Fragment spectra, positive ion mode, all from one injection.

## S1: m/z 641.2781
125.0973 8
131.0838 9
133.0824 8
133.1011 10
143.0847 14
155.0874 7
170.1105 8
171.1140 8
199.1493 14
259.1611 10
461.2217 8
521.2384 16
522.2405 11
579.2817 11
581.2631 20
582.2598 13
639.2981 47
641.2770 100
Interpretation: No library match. No confident formula. Low-mass fragments fit 143.0847 C11H11+. Eluted at 312 s.

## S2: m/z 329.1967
79.0543 6 C6H7+
93.0703 20 C7H9+
107.0856 20 C8H11+
121.0979 6
149.1325 100 C11H17+
209.1520 4 C13H21O2+
Interpretation: Ion C17H29O6+, likely [M+H]+ of C17H28O6; structure open. Likely class: Carboxylic acids and derivatives. Eluted at 311 s.

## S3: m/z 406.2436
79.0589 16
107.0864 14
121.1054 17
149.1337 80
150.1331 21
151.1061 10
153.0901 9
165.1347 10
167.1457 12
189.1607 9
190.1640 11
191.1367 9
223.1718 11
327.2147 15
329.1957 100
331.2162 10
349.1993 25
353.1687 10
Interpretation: Ion formula probably C19H36NO8+. Eluted at 312 s.

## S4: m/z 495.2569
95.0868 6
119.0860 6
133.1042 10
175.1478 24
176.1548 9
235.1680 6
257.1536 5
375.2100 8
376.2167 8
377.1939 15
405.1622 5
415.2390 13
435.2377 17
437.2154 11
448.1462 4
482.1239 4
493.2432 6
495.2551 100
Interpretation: Ion formula probably C24H40NaO9+. A better scan would help confirm this. Eluted at 316 s.

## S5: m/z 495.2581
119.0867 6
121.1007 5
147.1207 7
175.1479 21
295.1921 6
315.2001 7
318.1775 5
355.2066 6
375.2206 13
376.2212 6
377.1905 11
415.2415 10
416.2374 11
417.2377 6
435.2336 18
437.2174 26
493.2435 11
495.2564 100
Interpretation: Ion formula probably C24H40NaO9+. A better scan would help confirm this. Eluted at 315 s.

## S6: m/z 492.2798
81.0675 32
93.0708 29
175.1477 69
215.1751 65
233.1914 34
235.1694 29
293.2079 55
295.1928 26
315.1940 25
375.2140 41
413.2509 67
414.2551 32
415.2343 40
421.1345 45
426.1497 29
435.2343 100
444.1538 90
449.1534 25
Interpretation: Ion formula C23H42NO10+; adduct and structure open. A better scan would help confirm this. Much of the strong signal is not assigned to this ion. Eluted at 316 s.

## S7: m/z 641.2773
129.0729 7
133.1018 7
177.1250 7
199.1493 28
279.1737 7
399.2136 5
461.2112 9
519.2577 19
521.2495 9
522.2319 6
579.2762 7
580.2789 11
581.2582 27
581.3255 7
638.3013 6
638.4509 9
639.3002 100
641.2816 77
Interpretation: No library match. No confident formula. Precursor loses C2H4O2 to 581.2582. Eluted at 313 s.

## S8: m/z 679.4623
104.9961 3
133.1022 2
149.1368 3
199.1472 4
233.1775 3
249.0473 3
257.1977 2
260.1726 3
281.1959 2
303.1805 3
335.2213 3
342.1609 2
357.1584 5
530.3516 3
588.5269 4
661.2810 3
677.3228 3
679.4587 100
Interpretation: Ion formula probably C33H68NaO12+. Another ion of the same compound would help confirm this. Eluted at 313 s.

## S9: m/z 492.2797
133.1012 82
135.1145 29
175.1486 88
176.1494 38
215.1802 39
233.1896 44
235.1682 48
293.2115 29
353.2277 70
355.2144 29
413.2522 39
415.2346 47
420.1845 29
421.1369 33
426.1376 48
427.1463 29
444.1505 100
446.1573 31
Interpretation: Ion formula C23H42NO10+; adduct and structure open. A better scan would help confirm this. Eluted at 315 s.

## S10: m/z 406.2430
79.0551 5 C6H7+
93.0709 6
107.0837 4
121.1022 17
149.1325 100 C11H17+
150.1352 10
269.1680 5
289.1794 4 C18H25O3+
327.2185 4
329.1965 42 C17H29O6+ (C2H7NO2 lost)
330.2001 9
Interpretation: Ion formula probably C19H36NO8+. A better scan would help confirm this. Eluted at 311 s.

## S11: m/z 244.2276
101.0850 5
123.1151 4
155.9286 5
184.2067 7 C12H26N+ (C2H4O2 lost)
202.2169 59 C12H28NO+ (C2H2O lost)
203.2202 4
214.0885 4
227.2238 5
244.2269 100 C14H30NO2+ precursor
Interpretation: Ion formula C14H30NO2+; adduct and structure open. A better scan would help confirm this. Eluted at 312 s.

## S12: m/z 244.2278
107.0874 5
156.1394 5
179.1861 5
184.2076 6
201.7907 5
202.2154 100 C12H28NO+ (C2H2O lost)
203.2223 16
226.2191 17
227.2216 9
244.2270 79 C14H30NO2+ precursor
Interpretation: [M+H]+ of C14H29NO2; probably N-lauroylethanolamine, CCCCCCCCCCCC(=O)NCCO or a near isomer. A better scan would help confirm this. Eluted at 312 s.
Chance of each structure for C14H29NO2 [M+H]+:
  N-lauroylethanolamine, CCCCCCCCCCCC(=O)NCCO: 0.31
  other: 0.69

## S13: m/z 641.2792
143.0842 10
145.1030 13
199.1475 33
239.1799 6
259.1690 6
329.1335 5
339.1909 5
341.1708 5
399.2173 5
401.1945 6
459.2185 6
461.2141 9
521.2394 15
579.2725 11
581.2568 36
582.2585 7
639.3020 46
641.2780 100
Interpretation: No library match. No confident formula. Precursor loses C2H4O2 to 581.2568, C6H12O6 to 461.2141. Eluted at 313 s.

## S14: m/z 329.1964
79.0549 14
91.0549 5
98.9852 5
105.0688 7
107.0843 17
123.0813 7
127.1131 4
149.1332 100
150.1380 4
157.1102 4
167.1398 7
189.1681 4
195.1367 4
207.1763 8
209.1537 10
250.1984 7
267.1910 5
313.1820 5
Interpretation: Ion formula C17H29O6+; adduct and structure open. A better scan would help confirm this. Eluted at 312 s.

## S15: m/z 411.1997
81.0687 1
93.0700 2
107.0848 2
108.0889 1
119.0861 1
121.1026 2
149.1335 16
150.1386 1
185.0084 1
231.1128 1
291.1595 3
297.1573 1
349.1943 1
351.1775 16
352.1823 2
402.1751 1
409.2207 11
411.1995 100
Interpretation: Ion C19H32NaO8+, likely [M+Na]+ of C19H32O8; structure open. Eluted at 311 s.

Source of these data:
Organism or sample type: Homo sapiens
MS platform: maXis
Study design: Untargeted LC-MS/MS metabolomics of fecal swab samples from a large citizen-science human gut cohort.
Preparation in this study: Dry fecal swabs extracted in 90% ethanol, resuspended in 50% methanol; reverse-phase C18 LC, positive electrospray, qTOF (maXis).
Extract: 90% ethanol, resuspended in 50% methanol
Material: feces
Study: AmericanGut3K dataset
Keywords: Fecal
Accession: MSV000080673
